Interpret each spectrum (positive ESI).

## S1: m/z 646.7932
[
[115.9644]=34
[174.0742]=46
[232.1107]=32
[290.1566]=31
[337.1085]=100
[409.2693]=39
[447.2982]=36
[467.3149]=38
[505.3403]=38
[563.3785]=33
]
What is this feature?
Unknown. It comes off at 11.1 min.

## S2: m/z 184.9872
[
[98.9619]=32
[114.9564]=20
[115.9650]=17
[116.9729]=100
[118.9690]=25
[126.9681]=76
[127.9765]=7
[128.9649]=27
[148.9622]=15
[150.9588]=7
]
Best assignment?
Reads as inorganic or metal-containing ion. Confidence 0.80. It comes off at 11.0 min.

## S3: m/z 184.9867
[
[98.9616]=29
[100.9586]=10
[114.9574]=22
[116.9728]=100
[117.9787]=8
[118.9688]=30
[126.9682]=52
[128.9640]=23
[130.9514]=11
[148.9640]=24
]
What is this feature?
Reads as inorganic or metal-containing ion. Confidence 0.80. It comes off at 11.1 min.

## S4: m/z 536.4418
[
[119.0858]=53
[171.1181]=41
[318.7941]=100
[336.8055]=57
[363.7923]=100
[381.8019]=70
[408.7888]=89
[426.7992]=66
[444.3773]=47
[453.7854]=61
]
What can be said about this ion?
Not annotated. It comes off at 11.0 min.

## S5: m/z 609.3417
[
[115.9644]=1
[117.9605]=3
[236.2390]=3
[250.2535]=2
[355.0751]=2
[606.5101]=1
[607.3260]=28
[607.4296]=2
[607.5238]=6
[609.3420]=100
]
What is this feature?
Ion formula probably C34H50NaO8+. A better scan would help confirm this. It comes off at 11.1 min.

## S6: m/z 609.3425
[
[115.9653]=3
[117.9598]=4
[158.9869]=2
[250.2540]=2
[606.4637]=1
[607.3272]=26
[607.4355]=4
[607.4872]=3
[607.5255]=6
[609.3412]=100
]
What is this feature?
Ion formula probably C34H50NaO8+. A better scan would help confirm this. It comes off at 11.1 min.

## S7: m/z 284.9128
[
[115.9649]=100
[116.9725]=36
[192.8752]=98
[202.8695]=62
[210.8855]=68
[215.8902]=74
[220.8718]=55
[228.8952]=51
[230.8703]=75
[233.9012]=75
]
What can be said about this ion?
Reads as inorganic or metal-containing ion. Confidence 0.80. It comes off at 11.0 min.

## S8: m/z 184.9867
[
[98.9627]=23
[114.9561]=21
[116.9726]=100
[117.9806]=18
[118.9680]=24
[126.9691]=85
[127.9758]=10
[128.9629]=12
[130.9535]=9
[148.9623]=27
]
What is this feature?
Reads as inorganic or metal-containing ion. Confidence 0.80. It comes off at 11.1 min.

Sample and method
Organism: Homo sapiens
Instrument: maXis
Sample metadata: treatment: after probiotic supplement; material: rectal swab; clinical group: pregnant; method: C18 RP-UHPLC, positive, Bruker maXis Impact
Study: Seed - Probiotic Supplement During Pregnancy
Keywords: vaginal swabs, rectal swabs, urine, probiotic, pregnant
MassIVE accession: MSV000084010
